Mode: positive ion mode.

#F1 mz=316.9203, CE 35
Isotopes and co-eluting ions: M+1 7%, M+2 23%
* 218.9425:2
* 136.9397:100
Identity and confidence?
Reads as salt cluster ion (C4H9O8PNaK2+). It comes off at 6.8 min.

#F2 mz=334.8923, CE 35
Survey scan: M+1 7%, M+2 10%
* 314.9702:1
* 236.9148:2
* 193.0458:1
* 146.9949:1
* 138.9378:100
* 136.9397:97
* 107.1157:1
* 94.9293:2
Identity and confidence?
Likely inorganic or metal-containing ion. It comes off at 6.9 min.

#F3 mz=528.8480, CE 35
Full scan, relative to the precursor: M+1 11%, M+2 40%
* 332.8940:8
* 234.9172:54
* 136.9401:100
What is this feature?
Likely inorganic or metal-containing ion. It comes off at 6.9 min.

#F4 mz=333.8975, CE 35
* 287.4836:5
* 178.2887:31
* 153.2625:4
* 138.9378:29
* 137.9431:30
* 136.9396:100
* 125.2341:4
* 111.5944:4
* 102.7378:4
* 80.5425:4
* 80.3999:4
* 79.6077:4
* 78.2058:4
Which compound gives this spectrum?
Likely inorganic or metal-containing ion. It comes off at 6.9 min.

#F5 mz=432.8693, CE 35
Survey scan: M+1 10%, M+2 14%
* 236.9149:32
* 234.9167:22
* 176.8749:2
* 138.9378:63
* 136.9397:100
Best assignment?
Likely inorganic or metal-containing ion. It comes off at 6.9 min.

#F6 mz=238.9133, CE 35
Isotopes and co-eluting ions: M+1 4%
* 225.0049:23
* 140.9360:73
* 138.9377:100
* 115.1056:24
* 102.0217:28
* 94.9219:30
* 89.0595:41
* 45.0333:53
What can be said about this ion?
Likely inorganic or metal-containing ion. It comes off at 6.9 min.

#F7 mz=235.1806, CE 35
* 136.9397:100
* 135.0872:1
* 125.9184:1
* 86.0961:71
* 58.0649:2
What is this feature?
Likely formula C14H22N2O ([M+H]+, ion C14H23N2O+). Some main peaks are unassigned, so the spectrum may be mixed. The spectrum may be mixed. It comes off at 6.9 min.

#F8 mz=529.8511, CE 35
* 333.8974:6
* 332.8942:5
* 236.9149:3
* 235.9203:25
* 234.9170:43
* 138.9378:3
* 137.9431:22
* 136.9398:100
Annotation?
Likely inorganic or metal-containing ion. It comes off at 6.9 min.

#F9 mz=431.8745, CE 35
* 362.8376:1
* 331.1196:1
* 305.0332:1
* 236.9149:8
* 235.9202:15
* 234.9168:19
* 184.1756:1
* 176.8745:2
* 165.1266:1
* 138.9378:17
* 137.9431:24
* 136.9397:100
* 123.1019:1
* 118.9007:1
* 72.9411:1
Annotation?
Likely inorganic or metal-containing ion. It comes off at 6.9 min.

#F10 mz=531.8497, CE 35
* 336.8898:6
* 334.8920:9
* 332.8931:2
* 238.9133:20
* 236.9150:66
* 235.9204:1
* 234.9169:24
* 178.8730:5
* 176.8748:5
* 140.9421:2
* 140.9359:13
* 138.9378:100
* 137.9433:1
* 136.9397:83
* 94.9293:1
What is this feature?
Likely inorganic or metal-containing ion. It comes off at 6.9 min.

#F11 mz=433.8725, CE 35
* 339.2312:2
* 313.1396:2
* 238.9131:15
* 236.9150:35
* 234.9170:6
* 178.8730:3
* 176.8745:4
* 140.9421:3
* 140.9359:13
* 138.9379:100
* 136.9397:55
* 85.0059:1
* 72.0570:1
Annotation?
Likely inorganic or metal-containing ion. It comes off at 6.9 min.

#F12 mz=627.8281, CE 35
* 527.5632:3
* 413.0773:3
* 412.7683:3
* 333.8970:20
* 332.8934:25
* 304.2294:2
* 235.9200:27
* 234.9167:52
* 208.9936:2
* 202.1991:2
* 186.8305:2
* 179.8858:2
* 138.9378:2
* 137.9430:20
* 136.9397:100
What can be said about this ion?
Likely inorganic or metal-containing ion. It comes off at 6.9 min.

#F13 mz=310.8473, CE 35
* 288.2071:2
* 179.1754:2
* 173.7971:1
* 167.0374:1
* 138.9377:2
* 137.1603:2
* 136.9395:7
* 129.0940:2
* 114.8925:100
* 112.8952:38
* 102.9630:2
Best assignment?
Likely inorganic or metal-containing ion. It comes off at 6.9 min.

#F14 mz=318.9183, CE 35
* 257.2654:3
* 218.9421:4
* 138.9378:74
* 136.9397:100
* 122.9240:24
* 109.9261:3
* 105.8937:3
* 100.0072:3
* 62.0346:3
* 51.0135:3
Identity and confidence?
Likely inorganic or metal-containing ion. This scan alone may not settle the call. It comes off at 6.9 min.

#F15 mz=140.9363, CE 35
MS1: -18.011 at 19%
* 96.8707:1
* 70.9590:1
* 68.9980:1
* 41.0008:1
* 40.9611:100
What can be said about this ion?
Likely inorganic or metal-containing ion. It comes off at 6.9 min.

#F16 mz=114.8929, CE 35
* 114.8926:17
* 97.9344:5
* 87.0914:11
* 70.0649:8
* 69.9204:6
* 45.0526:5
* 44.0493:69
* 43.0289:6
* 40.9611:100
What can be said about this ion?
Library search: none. No formula scored well. It comes off at 6.9 min.

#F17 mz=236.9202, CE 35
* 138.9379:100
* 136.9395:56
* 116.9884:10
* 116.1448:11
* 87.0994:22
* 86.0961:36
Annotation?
Likely inorganic or metal-containing ion. The spectrum may be mixed. It comes off at 6.9 min.

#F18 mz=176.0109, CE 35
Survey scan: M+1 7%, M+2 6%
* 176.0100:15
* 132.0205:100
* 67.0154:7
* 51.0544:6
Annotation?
Likely formula C7H7NO2 ([M+K]+, ion C7H7KNO2+). This ion alone may not settle the call. It comes off at 6.9 min.

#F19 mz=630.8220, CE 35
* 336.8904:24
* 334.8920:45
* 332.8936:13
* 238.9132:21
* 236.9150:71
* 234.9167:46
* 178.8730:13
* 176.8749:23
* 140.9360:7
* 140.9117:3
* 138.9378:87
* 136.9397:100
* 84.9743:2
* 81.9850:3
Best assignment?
Likely inorganic or metal-containing ion. It comes off at 6.9 min.

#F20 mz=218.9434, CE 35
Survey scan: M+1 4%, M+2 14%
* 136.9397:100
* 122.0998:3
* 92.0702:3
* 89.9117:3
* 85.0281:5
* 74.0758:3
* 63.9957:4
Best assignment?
Reads as salt cluster ion (C2H6O6PNaK+). This scan alone may not settle the call. It comes off at 6.9 min.

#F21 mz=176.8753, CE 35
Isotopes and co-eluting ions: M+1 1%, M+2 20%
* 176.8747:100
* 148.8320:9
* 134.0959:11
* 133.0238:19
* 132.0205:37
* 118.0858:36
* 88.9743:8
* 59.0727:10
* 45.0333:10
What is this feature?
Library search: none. No formula scored well. It comes off at 6.9 min.

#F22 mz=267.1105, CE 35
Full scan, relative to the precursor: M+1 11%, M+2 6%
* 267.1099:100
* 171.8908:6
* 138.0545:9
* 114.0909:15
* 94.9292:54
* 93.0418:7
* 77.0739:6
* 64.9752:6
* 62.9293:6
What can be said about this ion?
Ion formula C11H20KN2O3+; adduct and structure open. This ion alone may not settle the call. It comes off at 6.9 min.

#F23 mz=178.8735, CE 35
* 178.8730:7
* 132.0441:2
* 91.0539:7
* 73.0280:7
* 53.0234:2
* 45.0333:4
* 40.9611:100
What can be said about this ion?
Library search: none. No formula scored well. It comes off at 6.9 min.

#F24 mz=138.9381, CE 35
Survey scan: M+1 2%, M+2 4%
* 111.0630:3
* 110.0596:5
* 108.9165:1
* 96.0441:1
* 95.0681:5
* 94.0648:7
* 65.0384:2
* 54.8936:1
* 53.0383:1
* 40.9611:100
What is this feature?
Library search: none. No formula scored well. Losses from the precursor: H3PO4 to 40.9611. It comes off at 6.9 min.

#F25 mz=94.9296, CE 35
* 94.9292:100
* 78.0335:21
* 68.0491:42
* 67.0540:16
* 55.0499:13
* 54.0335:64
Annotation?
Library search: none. No formula scored well. It comes off at 6.9 min.

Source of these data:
Species: Homo sapiens
Mass spectrometer: Thermo Orbitrap Fusion Lumos Tribrid
Study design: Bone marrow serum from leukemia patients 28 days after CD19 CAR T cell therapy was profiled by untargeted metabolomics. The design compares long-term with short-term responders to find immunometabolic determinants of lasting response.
Run details: method: HILIC positive; time: day 28 after CAR T infusion; material: bone marrow serum; treatment: CD19 CAR T cell therapy; clinical group: leukemia, short-term responder to CD19 CAR T therapy
Data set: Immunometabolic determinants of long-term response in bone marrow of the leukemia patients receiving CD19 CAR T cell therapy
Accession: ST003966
